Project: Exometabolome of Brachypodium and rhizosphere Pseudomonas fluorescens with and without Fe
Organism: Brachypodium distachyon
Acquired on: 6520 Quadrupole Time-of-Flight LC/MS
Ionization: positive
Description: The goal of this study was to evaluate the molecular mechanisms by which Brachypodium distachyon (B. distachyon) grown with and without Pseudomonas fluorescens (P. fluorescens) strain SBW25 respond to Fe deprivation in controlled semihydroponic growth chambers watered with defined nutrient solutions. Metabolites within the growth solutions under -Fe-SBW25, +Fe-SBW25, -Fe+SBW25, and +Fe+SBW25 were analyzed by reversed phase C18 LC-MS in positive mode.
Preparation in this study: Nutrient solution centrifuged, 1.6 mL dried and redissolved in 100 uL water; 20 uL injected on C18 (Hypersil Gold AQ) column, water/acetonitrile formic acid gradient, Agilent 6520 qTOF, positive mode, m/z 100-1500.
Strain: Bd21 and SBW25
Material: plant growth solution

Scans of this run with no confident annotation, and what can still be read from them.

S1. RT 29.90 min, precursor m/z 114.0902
55.0527:738[C4H7+ (C2H5NO lost)] 55.0749:54 56.0490:372[C3H6N+ (C3H6O lost)] 57.9336:761 57.9581:56 57.9673:42 69.0701:721[C5H9+ (CH3NO lost)] 72.9361:51 97.0615:736 97.0827:62 109.0440:219 114.0902:999[precursor]
Call: Likely formula C6H11NO ([M+H]+, ion C6H12NO+). Confidence 0.98.
Chance of each structure for C6H11NO [M+H]+: Cyclohexanone oxime, ON=C1CCCCC1: 0.29; 3-(aminomethyl)pent-3-en-2-one, CC=C(CN)C(C)=O: 0.09; 2,3-dimethylcyclopropane-1-carboxamide, CC1C(C)C1C(N)=O: 0.04; something else: 0.58

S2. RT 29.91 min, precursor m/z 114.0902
55.9870:164 65.0373:999[C5H5+ (CH7NO lost)] 65.0603:84 65.0715:50 69.0243:30 106.0371:34
Call: Ion formula probably C6H12NO+. Confidence 0.85.

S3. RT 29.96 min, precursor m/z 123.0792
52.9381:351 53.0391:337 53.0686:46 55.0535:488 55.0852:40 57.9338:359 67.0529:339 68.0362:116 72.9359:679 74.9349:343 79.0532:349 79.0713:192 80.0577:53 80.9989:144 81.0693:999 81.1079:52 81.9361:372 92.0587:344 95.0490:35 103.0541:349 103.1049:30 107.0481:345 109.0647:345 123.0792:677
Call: Composition C8H11O+; not identified further.

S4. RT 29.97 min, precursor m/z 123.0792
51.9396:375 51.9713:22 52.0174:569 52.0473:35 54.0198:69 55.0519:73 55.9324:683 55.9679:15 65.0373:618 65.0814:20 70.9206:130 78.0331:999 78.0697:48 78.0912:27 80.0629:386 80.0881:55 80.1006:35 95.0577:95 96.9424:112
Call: Ion formula probably C8H11O+. Much of the strong signal is not assigned to this ion.

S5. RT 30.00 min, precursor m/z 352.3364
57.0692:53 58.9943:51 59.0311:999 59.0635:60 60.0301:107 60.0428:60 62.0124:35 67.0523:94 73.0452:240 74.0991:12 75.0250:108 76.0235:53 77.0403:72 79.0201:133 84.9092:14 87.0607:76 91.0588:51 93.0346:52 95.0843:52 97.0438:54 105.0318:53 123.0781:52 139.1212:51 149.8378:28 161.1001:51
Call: Fragments with one fitting formula: 139.1212 C8H15N2+, 95.0843 C7H11+, 60.0428 C2H6NO+, 57.0692 C4H9+. No formula scored well. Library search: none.

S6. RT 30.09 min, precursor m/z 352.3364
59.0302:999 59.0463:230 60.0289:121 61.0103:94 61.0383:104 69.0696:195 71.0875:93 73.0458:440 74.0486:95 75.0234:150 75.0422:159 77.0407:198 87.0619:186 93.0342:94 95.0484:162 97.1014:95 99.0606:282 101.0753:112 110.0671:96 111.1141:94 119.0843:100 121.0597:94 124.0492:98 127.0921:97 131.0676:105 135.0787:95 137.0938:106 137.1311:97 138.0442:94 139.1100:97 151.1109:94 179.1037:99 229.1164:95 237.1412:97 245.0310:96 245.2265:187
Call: Fragments with one fitting formula: 151.1109 C10H15O+, 137.1311 C10H17+, 124.0492 C5H6N3O+, 119.0843 C9H11+, 97.1014 C7H13+, 69.0696 C5H9+. No formula scored well. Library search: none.

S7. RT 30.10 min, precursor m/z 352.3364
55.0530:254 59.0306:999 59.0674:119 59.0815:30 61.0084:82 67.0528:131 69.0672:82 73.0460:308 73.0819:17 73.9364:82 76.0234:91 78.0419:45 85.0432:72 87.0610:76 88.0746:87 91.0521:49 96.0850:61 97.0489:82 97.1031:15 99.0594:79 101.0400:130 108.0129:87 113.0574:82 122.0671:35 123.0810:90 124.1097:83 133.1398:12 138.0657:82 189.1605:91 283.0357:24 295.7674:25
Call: Fragments with one fitting formula: 88.0746 C4H10NO+, 55.0530 C4H7+. No formula scored well. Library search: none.

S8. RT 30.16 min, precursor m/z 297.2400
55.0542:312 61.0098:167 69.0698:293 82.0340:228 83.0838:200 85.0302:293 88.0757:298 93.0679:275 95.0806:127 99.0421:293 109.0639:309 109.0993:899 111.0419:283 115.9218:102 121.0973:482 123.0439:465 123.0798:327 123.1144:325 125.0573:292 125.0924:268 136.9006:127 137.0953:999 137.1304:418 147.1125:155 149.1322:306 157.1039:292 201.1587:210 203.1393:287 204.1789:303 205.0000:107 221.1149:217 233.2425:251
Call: Likely formula C18H32O3 ([M+H]+, ion C18H33O3+). Much of the strong signal is not assigned to this ion.

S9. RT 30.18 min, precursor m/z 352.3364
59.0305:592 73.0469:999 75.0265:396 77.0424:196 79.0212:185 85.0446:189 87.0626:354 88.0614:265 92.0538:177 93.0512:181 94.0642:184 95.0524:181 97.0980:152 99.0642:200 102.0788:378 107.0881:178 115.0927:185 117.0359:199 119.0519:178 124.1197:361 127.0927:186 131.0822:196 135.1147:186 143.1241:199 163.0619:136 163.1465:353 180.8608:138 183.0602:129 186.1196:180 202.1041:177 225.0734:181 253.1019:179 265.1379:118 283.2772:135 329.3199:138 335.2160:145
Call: Fragments with one fitting formula: 94.0642 C6H8N+. No formula scored well. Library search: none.

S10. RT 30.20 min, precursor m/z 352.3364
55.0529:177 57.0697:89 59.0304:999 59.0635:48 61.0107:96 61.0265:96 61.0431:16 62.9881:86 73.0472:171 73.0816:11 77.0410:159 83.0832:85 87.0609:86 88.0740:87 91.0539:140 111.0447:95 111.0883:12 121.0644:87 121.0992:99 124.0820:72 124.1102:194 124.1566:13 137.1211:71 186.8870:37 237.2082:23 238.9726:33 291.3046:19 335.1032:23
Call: Fragments with one fitting formula: 121.0644 C8H9O+, 91.0539 C7H7+, 88.0740 C4H10NO+, 57.0697 C4H9+, 55.0529 C4H7+. No formula scored well. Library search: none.

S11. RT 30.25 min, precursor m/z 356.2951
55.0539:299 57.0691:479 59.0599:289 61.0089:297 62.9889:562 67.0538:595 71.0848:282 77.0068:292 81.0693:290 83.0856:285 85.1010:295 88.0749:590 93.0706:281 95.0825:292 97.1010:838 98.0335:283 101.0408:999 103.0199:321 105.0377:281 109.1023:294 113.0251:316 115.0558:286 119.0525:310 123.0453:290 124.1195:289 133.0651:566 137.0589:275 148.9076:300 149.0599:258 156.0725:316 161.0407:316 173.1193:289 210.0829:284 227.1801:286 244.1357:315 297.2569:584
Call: Ranked ion formulas (unconfirmed): C21H42NOS+ 0.78. Top candidate: [M+H]+ of C21H41NOS. Assuming C21H42NOS+: main product ions: 297.2569 C19H37S+, 227.1801 C14H27S+, 119.0525 C5H11OS+, 115.0558 C6H11S+, 103.0199 C4H7OS+, 101.0408 C5H9S+, 97.1010 C7H13+, 88.0749 C4H10NO+, 85.1010 C6H13+, 83.0856 C6H11+, 81.0693 C6H9+, 71.0848 C5H11+, 67.0538 C5H7+, 62.9889 CH3OS+, 57.0691 C4H9+, 55.0539 C4H7+. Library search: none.

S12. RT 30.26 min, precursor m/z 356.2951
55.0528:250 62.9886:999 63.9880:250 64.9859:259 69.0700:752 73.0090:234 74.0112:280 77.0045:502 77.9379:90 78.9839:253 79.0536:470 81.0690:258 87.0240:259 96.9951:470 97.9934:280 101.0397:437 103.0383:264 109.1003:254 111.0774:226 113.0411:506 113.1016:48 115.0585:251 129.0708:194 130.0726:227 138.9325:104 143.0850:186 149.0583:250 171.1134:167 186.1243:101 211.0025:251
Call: Fragments with one fitting formula: 143.0850 C11H11+, 109.1003 C8H13+, 103.0383 C4H7O3+, 81.0690 C6H9+, 79.0536 C6H7+, 69.0700 C5H9+, 55.0528 C4H7+. Ranked ion formulas (unconfirmed): C21H42NOS+ 0.47. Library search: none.

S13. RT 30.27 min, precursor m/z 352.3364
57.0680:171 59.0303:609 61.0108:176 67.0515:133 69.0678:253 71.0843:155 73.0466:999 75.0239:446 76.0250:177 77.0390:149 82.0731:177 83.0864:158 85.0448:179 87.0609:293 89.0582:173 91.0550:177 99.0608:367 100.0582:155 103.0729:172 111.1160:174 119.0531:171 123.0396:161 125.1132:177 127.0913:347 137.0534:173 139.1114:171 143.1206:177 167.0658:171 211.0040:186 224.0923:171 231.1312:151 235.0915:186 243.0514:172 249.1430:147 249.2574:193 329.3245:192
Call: Fragments with one fitting formula: 139.1114 C9H15O+, 111.1160 C8H15+, 89.0582 C4H9O2+, 71.0843 C5H11+. Commonly read as 89.0582 (polyethylene glycol unit), though other structures fit. No formula scored well. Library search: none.

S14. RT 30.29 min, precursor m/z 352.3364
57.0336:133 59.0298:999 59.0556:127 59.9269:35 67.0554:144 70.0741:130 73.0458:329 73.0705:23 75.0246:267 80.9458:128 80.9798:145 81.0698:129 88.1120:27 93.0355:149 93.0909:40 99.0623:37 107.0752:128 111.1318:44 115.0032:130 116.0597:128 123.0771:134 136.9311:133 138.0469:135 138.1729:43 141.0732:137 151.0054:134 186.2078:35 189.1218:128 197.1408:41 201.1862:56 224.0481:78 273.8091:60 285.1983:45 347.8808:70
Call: Fragments with one fitting formula: 81.0698 C6H9+, 57.0336 C3H5O+. No formula scored well. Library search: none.

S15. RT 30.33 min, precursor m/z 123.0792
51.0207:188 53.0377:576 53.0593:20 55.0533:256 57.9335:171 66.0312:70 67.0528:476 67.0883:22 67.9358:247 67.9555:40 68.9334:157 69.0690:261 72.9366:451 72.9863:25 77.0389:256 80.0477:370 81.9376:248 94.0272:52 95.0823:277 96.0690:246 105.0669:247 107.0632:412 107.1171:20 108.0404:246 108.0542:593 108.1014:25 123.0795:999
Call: Likely formula C8H10O ([M+H]+, ion C8H11O+).

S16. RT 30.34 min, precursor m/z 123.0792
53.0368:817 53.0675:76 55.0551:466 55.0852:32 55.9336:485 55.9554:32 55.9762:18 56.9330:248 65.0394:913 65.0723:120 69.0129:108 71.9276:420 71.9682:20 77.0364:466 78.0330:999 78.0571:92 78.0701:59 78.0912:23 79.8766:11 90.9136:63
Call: Ion formula probably C8H11O+. This scan alone may not settle the call. Much of the strong signal is not assigned to this ion.
